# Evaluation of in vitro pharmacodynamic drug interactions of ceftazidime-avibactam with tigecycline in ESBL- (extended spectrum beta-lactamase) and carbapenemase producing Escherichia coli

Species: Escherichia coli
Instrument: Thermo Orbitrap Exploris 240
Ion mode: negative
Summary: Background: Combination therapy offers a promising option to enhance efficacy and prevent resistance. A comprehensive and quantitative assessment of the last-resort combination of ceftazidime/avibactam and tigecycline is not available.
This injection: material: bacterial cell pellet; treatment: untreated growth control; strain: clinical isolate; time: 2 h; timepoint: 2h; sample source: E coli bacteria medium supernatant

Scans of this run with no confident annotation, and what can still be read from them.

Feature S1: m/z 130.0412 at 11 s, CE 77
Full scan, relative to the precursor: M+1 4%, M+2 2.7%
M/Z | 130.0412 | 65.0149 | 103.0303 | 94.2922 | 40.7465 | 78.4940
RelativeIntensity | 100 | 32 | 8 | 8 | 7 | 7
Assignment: C7H4N3-; most likely C7H5N3 as [M-H]-. No structure assigned. Confidence 0.99.
Assigned peaks: 130.0412 C7H4N3- precursor; 65.0149 C3HN2- loss of C4H3N

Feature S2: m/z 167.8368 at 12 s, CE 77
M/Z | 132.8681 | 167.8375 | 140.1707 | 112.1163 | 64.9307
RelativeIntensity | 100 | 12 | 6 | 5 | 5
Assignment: Likely inorganic or metal-containing ion. Confidence 0.65.

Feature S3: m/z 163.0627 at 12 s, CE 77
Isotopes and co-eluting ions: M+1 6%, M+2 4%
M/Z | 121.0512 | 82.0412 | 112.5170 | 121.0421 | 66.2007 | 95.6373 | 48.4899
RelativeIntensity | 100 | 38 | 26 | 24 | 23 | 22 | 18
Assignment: C7H7N4O-; most likely C7H8N4O as [M-H]-. No structure assigned. This scan alone may not settle the call. Confidence 0.83.
Assigned peaks: 121.0512 C5H5N4- loss of C2H2O; 82.0412 C3H4N3- loss of C4H3NO

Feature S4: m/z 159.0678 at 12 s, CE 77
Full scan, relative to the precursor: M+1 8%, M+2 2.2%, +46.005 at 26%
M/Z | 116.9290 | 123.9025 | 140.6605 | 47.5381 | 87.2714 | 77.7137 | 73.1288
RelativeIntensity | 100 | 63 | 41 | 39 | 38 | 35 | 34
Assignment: Ion formula C8H7N4-; adduct and structure open. This scan alone may not settle the call. Much of the strong signal is not assigned to this ion.

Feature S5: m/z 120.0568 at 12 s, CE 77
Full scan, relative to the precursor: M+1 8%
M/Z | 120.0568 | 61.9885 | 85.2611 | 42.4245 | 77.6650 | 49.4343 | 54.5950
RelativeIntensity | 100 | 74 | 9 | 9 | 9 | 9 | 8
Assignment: Ion formula C6H6N3-; adduct and structure open. This scan alone may not settle the call.

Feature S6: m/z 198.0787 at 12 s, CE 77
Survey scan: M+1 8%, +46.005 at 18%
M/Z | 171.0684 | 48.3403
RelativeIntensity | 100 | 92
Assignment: C10H8N5-; most likely C10H9N5 as [M-H]-. No structure assigned. This scan alone may not settle the call. Confidence 0.87.
Assigned peaks: 171.0684 C9H7N4- loss of HCN

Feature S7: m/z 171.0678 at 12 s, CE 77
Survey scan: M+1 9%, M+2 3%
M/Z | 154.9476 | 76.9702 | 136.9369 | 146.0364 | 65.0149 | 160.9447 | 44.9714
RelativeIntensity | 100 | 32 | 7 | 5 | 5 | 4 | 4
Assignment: Ion formula C9H7N4-; adduct and structure open. This scan alone may not settle the call. Much of the strong signal is not assigned to this ion.

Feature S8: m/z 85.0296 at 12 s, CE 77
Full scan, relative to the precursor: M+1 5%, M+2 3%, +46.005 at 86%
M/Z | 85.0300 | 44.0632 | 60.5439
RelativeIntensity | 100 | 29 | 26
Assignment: Ion formula probably C4H5O2-. This scan alone may not settle the call.

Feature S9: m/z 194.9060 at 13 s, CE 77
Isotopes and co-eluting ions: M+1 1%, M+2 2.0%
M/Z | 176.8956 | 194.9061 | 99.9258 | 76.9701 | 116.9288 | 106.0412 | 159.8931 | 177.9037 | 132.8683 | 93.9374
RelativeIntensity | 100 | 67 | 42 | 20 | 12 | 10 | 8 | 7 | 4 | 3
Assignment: Likely inorganic or metal-containing ion. Confidence 0.80.

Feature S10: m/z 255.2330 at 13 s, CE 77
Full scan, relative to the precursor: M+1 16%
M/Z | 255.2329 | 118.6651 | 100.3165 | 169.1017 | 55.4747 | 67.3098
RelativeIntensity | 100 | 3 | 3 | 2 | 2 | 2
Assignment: Ion formula C16H31O2-; adduct and structure open. This scan alone may not settle the call.

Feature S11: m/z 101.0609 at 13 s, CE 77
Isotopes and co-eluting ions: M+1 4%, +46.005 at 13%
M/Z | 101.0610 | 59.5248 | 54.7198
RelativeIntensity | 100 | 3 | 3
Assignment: Ion formula probably C5H9O2-. This scan alone may not settle the call.

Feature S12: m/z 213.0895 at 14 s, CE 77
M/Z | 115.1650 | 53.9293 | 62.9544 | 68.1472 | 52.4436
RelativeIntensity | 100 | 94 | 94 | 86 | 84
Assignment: Ion formula C10H9N6-; adduct and structure open. This scan alone may not settle the call. Much of the strong signal is not assigned to this ion. The spectrum may be mixed.

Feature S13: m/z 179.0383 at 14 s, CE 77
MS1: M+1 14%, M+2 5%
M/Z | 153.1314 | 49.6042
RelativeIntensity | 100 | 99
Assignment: Ion formula probably C6H11O4S-. This scan alone may not settle the call. Much of the strong signal is not assigned to this ion.

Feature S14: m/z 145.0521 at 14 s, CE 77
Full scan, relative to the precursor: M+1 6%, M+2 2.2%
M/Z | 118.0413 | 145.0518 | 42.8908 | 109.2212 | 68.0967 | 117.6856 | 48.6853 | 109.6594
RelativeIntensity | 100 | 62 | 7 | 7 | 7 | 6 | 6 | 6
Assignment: C7H5N4-; most likely C7H6N4 as [M-H]-. No structure assigned. This scan alone may not settle the call. Confidence 0.89.
Ranked candidates for C7H6N4 [M-H]-: 3-(2H-triazol-4-yl)pyridine, c1cncc(-c2cn[nH]n2)c1 (46%); other (54%)
Assigned peaks: 145.0518 C7H5N4- precursor; 118.0413 C6H4N3- loss of HCN

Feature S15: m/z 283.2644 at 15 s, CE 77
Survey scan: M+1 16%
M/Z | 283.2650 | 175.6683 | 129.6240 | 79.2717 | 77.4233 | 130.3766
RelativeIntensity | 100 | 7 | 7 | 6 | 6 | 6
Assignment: Ion formula C18H35O2-; adduct and structure open. This scan alone may not settle the call.

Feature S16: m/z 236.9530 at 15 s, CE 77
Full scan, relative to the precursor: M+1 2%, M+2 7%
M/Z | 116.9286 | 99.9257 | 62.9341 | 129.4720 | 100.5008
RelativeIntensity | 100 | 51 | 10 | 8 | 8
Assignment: Likely inorganic or metal-containing ion. This scan alone may not settle the call. Confidence 0.78.

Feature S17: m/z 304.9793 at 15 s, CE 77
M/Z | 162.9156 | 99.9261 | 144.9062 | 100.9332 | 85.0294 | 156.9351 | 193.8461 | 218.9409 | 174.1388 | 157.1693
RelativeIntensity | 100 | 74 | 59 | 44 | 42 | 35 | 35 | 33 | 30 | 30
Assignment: Likely inorganic or metal-containing ion. Confidence 0.80.

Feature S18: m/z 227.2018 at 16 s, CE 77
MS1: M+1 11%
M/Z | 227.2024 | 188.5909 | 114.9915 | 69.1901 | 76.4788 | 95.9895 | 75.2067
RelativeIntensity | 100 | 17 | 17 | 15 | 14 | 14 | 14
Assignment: Ion formula C14H27O2-; adduct and structure open. This scan alone may not settle the call.

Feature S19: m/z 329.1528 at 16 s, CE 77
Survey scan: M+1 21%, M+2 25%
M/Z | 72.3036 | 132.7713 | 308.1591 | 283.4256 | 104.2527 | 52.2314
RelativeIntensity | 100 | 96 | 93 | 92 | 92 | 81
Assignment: Ion formula probably C17H26ClO4-. This scan alone may not settle the call. Much of the strong signal is not assigned to this ion.

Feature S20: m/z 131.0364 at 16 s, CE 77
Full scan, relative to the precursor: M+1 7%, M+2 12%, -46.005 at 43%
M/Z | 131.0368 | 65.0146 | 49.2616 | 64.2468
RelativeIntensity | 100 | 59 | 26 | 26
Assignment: Ion formula C6H3N4-; adduct and structure open. This scan alone may not settle the call. Confidence 0.98.
Assigned peaks: 131.0368 C6H3N4- precursor; 65.0146 C3HN2- loss of C3H2N2

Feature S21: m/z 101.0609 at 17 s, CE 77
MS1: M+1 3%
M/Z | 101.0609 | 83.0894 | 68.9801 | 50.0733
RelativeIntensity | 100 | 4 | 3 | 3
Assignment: Ion formula C5H9O2-; adduct and structure open.

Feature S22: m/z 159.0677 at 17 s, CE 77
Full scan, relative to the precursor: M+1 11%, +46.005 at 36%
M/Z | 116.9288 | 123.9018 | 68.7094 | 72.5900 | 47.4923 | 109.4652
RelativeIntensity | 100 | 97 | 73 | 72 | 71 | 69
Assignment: Ion formula C8H7N4-; adduct and structure open. This scan alone may not settle the call. Much of the strong signal is not assigned to this ion.

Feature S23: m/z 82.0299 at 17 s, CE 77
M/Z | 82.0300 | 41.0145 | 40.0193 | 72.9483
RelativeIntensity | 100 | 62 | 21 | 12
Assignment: Ion formula probably C4H4NO-. This scan alone may not settle the call. The spectrum may be mixed.

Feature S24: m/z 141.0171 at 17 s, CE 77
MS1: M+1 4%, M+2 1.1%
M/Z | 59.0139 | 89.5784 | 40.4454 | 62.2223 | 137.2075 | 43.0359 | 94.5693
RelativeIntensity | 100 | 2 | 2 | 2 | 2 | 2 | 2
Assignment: Reads as salt cluster ion (C4H6O4Na-). This scan alone may not settle the call. Confidence 0.95.

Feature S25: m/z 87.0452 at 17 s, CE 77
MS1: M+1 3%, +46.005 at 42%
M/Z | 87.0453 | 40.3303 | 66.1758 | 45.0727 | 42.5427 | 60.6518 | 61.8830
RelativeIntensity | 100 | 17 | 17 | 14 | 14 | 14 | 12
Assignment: Ion formula probably C4H7O2-. This scan alone may not settle the call.

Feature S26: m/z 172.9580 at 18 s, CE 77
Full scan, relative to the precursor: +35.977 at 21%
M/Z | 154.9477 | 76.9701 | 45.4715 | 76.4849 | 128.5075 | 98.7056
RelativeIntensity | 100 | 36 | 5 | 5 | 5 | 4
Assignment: Ion formula C2H5O5S2-; adduct and structure open. This scan alone may not settle the call. Confidence 0.91.
Assigned peaks: 154.9477 C2H3O4S2- loss of H2O; 76.9701 CHO2S- loss of CH4O3S

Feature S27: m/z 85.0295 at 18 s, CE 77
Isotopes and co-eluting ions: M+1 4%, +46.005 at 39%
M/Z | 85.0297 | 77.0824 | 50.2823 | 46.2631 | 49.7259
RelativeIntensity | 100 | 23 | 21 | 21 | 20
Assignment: Ion formula probably C4H5O2-. This scan alone may not settle the call.

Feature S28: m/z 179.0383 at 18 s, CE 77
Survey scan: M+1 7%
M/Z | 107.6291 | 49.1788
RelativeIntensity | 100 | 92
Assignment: Ion formula probably C6H11O4S-. This scan alone may not settle the call. Much of the strong signal is not assigned to this ion.

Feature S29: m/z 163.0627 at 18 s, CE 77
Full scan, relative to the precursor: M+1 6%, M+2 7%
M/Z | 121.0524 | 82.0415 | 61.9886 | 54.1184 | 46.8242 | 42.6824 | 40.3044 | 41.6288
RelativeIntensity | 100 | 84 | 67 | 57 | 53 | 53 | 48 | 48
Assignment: Ion formula probably C7H7N4O-. Much of the strong signal is not assigned to this ion.

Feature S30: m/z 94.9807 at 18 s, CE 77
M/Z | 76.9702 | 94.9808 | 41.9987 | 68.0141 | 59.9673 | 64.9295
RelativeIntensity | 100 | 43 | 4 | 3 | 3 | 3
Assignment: CH3O3S-; most likely CH4O3S as [M-H]-. No structure assigned. This scan alone may not settle the call. Confidence 0.72.
Ranked candidates for CH4O3S [M-H]-: Methanesulfonic acid, CS(=O)(=O)O (29%); C=S(=O)(O)O (5%); hydroxymethanesulfinic acid, O=S(O)CO (3%); other (63%)
Assigned peaks: 94.9808 CH3O3S- precursor; 76.9702 CHO2S- loss of H2O

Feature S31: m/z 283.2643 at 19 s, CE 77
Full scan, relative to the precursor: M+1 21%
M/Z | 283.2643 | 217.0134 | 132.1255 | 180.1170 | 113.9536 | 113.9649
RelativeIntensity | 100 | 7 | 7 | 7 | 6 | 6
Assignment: Ion formula probably C18H35O2-.

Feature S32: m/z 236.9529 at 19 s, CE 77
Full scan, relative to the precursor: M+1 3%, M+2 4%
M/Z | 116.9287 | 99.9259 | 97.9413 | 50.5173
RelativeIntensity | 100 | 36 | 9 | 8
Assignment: Likely inorganic or metal-containing ion. This scan alone may not settle the call. Confidence 0.78.

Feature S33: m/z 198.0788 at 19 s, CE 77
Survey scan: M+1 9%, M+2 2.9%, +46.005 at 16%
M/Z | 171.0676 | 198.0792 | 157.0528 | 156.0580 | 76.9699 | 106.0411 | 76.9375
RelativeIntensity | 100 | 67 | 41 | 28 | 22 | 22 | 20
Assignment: C10H8N5-; most likely C10H9N5 as [M-H]-. No structure assigned. Confidence 0.89.
Assigned peaks: 198.0792 C10H8N5- precursor; 171.0676 C9H7N4- loss of HCN; 157.0528 C8H5N4- loss of C2H3N; 106.0411 C5H4N3- loss of C5H4N2

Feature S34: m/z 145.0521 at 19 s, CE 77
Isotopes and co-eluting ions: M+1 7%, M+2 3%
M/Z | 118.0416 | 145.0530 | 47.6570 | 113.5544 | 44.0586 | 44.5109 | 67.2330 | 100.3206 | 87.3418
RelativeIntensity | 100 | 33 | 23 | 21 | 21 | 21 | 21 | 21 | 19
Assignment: Ion formula C7H5N4-; adduct and structure open. This scan alone may not settle the call. Much of the strong signal is not assigned to this ion.
